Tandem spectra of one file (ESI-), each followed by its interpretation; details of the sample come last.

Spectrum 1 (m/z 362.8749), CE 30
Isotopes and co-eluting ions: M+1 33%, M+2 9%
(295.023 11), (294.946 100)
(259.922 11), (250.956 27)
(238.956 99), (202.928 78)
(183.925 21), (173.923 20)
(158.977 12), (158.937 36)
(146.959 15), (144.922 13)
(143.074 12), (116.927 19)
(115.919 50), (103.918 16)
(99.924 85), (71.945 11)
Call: Likely inorganic or metal-containing ion. Confidence 0.80. Eluted at 3.6 min.

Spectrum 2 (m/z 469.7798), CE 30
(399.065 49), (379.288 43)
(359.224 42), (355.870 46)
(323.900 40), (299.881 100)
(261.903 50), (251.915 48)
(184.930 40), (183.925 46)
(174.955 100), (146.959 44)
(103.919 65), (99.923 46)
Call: Likely inorganic or metal-containing ion. Confidence 0.65. The spectrum may be mixed. Eluted at 3.4 min.

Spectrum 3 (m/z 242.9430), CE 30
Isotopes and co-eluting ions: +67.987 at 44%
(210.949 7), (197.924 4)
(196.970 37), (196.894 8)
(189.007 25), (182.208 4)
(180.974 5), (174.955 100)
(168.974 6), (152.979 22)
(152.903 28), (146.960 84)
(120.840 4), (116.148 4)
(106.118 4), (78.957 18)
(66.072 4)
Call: Likely inorganic or metal-containing ion. Confidence 0.80. Eluted at 3.4 min.

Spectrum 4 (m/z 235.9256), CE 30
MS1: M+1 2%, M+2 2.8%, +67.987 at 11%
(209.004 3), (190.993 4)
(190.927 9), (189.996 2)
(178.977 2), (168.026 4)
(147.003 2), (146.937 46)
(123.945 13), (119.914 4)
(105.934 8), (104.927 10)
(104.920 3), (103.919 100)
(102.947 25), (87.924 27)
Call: Likely inorganic or metal-containing ion. Confidence 0.80. Eluted at 3.4 min.

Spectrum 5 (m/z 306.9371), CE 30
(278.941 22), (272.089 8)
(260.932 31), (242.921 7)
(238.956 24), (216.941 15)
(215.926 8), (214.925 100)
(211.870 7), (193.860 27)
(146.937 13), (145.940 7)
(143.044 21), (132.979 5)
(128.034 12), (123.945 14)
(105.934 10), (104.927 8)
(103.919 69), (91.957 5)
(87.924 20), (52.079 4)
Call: Likely inorganic or metal-containing ion. Confidence 0.80. Eluted at 3.7 min.

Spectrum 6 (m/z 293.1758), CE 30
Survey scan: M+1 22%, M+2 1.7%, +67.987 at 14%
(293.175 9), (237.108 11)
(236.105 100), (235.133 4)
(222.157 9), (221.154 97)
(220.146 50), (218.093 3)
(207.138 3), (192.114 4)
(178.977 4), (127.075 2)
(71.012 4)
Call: Best ion formula, uncertain: C17H25O4-. This spectrum alone may not be enough to confirm it. Eluted at 3.6 min.

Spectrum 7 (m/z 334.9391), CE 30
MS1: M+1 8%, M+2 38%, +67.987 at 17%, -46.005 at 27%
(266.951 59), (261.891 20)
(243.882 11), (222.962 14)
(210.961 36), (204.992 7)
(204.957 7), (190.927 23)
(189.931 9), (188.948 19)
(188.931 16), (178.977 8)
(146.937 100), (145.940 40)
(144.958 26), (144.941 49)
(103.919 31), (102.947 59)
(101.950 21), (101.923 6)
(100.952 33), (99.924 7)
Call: Likely inorganic or metal-containing ion. Confidence 0.80. Eluted at 3.2 min.

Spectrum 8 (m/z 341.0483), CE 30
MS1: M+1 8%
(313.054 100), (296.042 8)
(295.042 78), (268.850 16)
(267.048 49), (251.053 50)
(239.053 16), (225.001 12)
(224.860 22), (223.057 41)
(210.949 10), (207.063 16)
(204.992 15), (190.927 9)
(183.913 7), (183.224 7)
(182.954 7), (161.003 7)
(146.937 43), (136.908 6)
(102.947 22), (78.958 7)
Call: Neutral losses: CO to 313.054, C2H2O3 to 267.048. Candidate ion formulas, none certain: C9H13N2O12- 0.32. Eluted at 3.5 min.

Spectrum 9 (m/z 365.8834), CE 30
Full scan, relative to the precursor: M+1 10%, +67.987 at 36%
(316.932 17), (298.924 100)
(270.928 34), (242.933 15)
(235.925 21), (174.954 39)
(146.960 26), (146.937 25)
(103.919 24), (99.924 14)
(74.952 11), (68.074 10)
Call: Likely inorganic or metal-containing ion. Confidence 0.80. Eluted at 3.4 min.

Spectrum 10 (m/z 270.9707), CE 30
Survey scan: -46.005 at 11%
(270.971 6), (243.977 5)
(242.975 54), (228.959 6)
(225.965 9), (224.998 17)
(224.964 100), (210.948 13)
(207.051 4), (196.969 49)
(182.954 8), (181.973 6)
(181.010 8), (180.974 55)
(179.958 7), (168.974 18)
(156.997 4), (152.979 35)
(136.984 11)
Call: Likely inorganic or metal-containing ion. Confidence 0.80. Eluted at 3.5 min.

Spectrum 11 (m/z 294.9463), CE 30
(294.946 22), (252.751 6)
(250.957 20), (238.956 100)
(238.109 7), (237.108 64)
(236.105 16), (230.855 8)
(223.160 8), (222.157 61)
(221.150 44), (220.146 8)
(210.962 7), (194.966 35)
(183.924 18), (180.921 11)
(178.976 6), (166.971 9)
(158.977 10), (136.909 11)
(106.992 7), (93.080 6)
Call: Likely inorganic or metal-containing ion. Confidence 0.80. The spectrum may be mixed. Eluted at 3.6 min.

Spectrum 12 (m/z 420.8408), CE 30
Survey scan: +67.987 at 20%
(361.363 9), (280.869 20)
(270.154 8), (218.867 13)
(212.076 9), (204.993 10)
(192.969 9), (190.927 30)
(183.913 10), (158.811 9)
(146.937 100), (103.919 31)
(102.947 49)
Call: Likely inorganic or metal-containing ion. Confidence 0.80. Eluted at 3.4 min.

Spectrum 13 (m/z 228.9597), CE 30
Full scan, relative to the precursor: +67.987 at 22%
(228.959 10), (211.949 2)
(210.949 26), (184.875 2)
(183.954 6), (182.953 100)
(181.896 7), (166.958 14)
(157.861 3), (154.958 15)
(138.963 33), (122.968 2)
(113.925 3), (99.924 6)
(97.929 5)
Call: Likely inorganic or metal-containing ion. Confidence 0.80. Eluted at 3.3 min.

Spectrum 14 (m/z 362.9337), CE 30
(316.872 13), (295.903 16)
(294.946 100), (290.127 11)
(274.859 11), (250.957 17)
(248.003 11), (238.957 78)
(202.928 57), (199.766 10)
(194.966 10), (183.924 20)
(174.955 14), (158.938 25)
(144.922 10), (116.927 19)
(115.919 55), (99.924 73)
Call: Likely inorganic or metal-containing ion. Confidence 0.80. The spectrum may be mixed. Eluted at 3.7 min.

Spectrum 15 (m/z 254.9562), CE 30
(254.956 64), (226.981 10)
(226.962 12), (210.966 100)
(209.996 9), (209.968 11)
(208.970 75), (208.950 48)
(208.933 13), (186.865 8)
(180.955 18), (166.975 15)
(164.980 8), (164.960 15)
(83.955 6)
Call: Likely inorganic or metal-containing ion. Confidence 0.80. Eluted at 3.3 min.

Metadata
Organism listed for the study: Reticulitermes speratus
MS platform: Q Exactive
Run details: isolate: WMC_MT548; tissue: Worker midgut content; organism: Reticulitermes speratus
